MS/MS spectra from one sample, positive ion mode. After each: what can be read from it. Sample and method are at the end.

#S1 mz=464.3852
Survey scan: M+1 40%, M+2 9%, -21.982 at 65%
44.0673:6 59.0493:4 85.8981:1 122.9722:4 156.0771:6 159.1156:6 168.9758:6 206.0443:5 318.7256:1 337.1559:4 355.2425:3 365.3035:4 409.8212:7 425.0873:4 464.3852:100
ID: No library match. No formula scored well. Fragments with one fitting formula: 159.1156 C12H15+, 59.0493 C3H7O+. Observed at 940 s. CE 20.

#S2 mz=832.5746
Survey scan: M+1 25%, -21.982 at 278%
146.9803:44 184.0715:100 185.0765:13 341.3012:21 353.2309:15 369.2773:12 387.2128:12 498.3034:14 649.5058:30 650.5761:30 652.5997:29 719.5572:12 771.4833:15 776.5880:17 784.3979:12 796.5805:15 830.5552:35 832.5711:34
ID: Tentative composition C46H84NNaO8P+. This scan alone may not settle the call. Observed at 944 s. CE 20.
Annotated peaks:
146.9803: C2H5NaO4P+
353.2309: C20H33O5+
369.2773: C25H37O2+
387.2128: C23H31O5+
719.5572: C43H78NO5P+•
796.5805: C45H83NO8P+ (loss of CHNa)
832.5711: precursor

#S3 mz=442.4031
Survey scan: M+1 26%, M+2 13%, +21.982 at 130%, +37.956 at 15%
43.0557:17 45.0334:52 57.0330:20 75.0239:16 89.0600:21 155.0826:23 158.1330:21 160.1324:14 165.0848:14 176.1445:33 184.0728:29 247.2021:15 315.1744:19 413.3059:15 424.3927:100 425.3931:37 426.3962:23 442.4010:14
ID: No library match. No formula scored well. Precursor loses H2O to 424.3927. Fragments with one fitting formula: 160.1324 C8H18NO2+, 57.0330 C3H5O+, 45.0334 C2H5O+. Observed at 942 s. CE 20.

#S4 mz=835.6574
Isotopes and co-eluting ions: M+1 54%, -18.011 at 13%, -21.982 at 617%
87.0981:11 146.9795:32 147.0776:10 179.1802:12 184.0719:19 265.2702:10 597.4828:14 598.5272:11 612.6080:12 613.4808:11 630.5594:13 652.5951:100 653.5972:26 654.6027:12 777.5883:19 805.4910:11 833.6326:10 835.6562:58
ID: Tentative composition C47H93N2NaO6P+. Observed at 940 s. CE 20.
Annotated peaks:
147.0776: C8H12NaO+
652.5951: C42H79NNaO2+ (loss of C5H14NO4P)
835.6562: precursor

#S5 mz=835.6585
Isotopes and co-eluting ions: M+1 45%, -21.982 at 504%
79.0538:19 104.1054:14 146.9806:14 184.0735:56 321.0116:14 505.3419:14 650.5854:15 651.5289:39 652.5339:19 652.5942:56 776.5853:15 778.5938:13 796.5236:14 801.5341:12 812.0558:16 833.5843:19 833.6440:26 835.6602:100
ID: Tentative composition C47H93N2NaO6P+. This scan alone may not settle the call. Observed at 940 s. CE 20.
Annotated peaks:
79.0538: C6H7+
104.1054: C5H14NO+
146.9806: C2H5NaO4P+
184.0735: C12H10NO+
652.5942: C42H79NNaO2+ (loss of C5H14NO4P)
776.5853: C44H84NNaO6P+ (loss of C3H9N)
835.6602: precursor

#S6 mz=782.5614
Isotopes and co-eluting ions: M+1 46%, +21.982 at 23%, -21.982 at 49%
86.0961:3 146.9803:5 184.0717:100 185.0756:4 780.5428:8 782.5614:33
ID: Tentative composition C44H81NO8P+. Observed at 943 s. CE 20.
Annotated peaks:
184.0717: C5H15NO4P+
782.5614: precursor

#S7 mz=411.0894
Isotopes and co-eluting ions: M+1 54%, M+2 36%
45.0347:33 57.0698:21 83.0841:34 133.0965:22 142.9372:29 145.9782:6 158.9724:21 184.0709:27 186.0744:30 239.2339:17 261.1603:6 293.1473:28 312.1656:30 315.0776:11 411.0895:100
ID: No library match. No formula scored well. Fragments with one fitting formula: 133.0965 C5H13N2O2+, 57.0698 C4H9+. Observed at 943 s. CE 20.

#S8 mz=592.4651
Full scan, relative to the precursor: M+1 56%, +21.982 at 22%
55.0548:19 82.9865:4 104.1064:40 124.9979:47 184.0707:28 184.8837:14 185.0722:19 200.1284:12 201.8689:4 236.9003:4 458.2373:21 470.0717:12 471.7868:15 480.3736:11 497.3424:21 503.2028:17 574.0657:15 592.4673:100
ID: Tentative composition C32H67NO6P+. Observed at 944 s. CE 20.

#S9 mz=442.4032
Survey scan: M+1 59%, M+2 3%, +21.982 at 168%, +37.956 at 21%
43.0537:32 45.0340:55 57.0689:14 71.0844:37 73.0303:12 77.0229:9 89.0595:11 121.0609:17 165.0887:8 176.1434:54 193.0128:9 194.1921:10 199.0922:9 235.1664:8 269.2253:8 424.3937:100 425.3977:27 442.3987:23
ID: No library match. No formula scored well. Precursor loses H2O to 424.3937. Fragments with one fitting formula: 89.0595 C4H9O2+, 77.0229 C2H5O3+, 57.0689 C4H9+, 43.0537 C3H7+. Observed at 941 s. CE 20.

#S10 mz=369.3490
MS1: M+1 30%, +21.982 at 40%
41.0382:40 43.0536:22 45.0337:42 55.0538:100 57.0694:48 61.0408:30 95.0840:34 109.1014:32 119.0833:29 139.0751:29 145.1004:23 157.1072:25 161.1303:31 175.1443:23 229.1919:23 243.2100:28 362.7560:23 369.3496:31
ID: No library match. No formula scored well. Fragments with one fitting formula: 157.1072 C6H13N4O+, 145.1004 C11H13+, 57.0694 C4H9+, 55.0538 C4H7+, 43.0536 C3H7+, 41.0382 C3H5+. Observed at 941 s. CE 20.

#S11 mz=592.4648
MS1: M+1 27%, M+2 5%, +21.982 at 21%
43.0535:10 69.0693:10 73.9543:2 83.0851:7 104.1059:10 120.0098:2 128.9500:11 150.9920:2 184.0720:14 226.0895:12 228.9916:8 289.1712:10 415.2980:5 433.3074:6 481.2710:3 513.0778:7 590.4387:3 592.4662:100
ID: Tentative composition C32H67NO6P+. Observed at 944 s. CE 20.

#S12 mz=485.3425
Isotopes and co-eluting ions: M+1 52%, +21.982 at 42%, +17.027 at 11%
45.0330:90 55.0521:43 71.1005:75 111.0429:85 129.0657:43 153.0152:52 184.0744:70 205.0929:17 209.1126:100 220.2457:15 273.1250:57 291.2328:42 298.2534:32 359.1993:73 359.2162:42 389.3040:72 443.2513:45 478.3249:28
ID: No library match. No formula scored well. Fragments with one fitting formula: 111.0429 C6H7O2+, 45.0330 C2H5O+. Observed at 940 s. CE 20.

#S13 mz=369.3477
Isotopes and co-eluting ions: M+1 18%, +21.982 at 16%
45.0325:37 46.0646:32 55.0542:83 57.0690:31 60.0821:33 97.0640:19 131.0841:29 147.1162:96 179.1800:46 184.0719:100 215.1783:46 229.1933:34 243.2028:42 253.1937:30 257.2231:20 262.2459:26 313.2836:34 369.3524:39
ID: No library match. No formula scored well. Fragments with one fitting formula: 147.1162 C11H15+, 131.0841 C10H11+, 97.0640 C6H9O+, 57.0690 C4H9+, 55.0542 C4H7+, 46.0646 C2H8N+. Observed at 941 s. CE 20.

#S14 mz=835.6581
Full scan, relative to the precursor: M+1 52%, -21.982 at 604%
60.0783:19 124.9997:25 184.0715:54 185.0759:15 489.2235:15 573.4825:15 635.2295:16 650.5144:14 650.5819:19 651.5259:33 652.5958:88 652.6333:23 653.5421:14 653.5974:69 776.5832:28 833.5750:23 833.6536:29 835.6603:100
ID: Likely the lipid SM 42:2;O2 (C47H93N2O6P, [M+Na]+). Observed at 941 s. CE 20.

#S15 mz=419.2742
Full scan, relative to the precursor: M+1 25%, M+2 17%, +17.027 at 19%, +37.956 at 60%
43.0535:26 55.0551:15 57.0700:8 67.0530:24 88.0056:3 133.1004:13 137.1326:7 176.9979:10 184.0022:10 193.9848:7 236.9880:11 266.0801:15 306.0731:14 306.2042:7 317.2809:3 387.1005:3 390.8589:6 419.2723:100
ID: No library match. No formula scored well. Fragments with one fitting formula: 133.1004 C10H13+, 57.0700 C4H9+, 43.0535 C3H7+. Observed at 943 s. CE 20.

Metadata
Sample origin: Homo sapiens
Mass spectrometer: Bruker TIMS tof MS
Sample metadata: material: urine; extract: FASP residue (concentrate); chromatography: Reversed phase; Bruker Intensity Solo 1.8 C18-2 (2.1 × 100 mm 1.8 μm 90 Å)
Data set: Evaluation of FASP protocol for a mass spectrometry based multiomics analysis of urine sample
